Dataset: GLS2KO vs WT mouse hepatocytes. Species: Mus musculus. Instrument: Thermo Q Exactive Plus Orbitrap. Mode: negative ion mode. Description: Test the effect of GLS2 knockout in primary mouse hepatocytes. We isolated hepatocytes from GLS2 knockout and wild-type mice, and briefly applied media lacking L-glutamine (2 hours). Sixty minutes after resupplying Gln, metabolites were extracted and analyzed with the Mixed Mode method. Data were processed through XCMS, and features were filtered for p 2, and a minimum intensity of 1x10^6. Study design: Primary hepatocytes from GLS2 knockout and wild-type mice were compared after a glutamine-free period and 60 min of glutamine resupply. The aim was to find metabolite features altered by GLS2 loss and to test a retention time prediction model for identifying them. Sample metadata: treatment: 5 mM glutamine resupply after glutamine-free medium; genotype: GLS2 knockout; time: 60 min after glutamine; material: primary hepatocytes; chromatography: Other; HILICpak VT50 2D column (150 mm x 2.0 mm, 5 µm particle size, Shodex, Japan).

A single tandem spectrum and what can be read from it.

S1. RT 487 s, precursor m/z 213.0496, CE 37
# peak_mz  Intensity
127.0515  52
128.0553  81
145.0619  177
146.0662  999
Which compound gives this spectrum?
Tentative composition C6H10N2NaO5-. This ion alone may not settle the call. Much of the strong signal is not assigned to this ion.
